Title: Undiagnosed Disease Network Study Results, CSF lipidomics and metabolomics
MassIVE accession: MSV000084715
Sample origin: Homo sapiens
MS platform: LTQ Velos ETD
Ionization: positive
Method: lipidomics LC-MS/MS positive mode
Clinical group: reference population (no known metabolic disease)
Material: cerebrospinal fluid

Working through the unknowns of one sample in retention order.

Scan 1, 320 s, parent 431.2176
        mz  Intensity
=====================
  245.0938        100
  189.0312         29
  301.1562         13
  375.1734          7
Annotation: Tentative formulas, best first: C21H36O7P+ (score 0.37, explains 92%); C26H32NaO4+ (score 0.08, explains 92%).

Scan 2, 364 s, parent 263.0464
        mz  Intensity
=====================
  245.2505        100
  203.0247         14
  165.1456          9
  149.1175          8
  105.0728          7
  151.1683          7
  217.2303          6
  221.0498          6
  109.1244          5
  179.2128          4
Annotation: Neutral losses: C2H4O2 to 203.0247.

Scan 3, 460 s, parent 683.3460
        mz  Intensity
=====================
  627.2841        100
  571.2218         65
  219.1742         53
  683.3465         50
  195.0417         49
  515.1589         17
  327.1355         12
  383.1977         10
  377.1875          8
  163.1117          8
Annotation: Neutral losses: C4H8 to 627.2841. By mass alone: 163.1117 C11H15O+.

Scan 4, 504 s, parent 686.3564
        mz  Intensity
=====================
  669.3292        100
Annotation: Neutral losses: NH3 to 669.3292. Tentative formulas, best first: C41H47F3N3O3+ (score 0.10, explains 70%); C42H51F2NO3P+ (score 0.10, explains 70%); C39H52F3NO4P+ (score 0.09, explains 70%).

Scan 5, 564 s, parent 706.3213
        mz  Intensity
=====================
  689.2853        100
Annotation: Tentative formulas, best first: C39H48NO11+ (score 0.18, explains 41%).

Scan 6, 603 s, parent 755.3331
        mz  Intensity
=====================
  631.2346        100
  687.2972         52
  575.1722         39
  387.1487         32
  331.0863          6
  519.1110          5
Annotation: Tentative formulas, best first: C34H51N4O15+ (score 0.11, explains 89%).

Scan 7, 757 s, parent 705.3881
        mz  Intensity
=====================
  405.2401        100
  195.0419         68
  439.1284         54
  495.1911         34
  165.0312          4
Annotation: Tentative formulas, best first: C35H63O10P2+ (score 0.24, explains 100%); C40H59NaO7P+ (score 0.10, explains 100%).

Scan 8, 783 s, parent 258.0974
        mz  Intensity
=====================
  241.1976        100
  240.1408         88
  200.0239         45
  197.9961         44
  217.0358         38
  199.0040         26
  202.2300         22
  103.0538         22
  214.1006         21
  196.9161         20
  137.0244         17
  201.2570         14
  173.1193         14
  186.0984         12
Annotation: No annotation.

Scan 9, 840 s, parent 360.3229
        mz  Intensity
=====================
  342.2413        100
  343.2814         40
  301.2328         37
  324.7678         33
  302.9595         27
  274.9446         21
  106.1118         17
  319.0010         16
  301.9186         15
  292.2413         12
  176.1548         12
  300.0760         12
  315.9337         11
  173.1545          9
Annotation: Tentative composition C22H43NNaO+. This ion alone may not settle the call.

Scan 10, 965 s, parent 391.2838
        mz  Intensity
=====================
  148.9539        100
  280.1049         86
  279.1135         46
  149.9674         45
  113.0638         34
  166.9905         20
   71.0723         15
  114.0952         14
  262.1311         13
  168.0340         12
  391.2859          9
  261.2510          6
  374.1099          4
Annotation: Tentative composition C24H39O4+. This scan alone may not settle the call. Much of the strong signal is not assigned to this ion.

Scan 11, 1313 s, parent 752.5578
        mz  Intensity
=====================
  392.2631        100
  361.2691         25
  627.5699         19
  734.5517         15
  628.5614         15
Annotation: Tentative composition C43H79NO7P+.

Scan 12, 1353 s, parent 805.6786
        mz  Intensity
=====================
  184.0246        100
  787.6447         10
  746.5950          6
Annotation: Tentative composition C45H94N2O7P+. This scan alone may not settle the call.

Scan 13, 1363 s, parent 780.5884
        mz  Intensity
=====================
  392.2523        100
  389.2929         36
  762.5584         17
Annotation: Tentative composition C45H83NO7P+.

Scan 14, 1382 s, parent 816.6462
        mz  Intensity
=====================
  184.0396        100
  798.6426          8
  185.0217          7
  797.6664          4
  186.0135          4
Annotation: Tentative composition C46H91NO8P+. This scan alone may not settle the call.
Fragment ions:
  185.0217: C4H10O6P+
  184.0396: C11H6NO2+

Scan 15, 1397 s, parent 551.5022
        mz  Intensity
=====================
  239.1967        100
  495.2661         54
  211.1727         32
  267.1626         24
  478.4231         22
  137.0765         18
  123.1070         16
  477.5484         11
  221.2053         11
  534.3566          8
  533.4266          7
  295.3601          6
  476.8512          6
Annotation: Ion formula C35H67O4+; adduct and structure open. This scan alone may not settle the call.

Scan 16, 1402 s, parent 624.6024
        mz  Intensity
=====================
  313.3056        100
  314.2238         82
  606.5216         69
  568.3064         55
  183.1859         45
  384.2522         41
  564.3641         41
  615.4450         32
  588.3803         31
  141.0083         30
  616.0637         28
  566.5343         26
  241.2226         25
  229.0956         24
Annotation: Unknown.

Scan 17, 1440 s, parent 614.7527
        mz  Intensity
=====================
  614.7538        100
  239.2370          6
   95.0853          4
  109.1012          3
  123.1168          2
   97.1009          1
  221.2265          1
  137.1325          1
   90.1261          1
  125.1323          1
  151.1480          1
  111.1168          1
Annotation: By mass alone: 151.1480 C11H19+, 137.1325 C10H17+, 125.1323 C9H17+, 123.1168 C9H15+, 111.1168 C8H15+, 109.1012 C8H13+, 97.1009 C7H13+, 95.0853 C7H11+.

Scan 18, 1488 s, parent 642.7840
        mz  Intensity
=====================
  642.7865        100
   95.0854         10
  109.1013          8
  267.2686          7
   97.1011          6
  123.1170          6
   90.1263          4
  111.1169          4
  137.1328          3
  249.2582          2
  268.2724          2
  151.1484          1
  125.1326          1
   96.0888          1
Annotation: By mass alone: 151.1484 C11H19+, 137.1328 C10H17+, 125.1326 C9H17+, 123.1170 C9H15+, 111.1169 C8H15+, 109.1013 C8H13+, 97.1011 C7H13+, 95.0854 C7H11+.

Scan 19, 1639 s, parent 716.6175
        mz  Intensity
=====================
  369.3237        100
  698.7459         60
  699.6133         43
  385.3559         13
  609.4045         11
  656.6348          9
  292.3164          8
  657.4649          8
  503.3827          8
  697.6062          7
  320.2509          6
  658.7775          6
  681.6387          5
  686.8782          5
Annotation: Tentative composition C45H82NO5+.
Fragment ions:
  699.6133: C45H81NO4+•

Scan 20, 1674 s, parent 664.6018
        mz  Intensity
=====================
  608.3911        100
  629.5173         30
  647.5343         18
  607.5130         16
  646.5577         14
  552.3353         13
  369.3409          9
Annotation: Ion formula C45H78NO2+; adduct and structure open. This ion alone may not settle the call. Much of the strong signal is not assigned to this ion.

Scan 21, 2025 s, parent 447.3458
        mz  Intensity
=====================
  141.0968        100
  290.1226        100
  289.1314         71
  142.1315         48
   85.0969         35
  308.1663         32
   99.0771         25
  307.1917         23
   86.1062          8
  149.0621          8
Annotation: Tentative composition C28H47O4+. Much of the strong signal is not assigned to this ion.

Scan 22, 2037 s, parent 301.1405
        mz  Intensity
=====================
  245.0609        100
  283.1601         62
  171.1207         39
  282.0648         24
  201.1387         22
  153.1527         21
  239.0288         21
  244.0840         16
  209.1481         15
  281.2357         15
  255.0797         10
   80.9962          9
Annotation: Ion formula C16H22NaO4+; adduct and structure open. This ion alone may not settle the call.
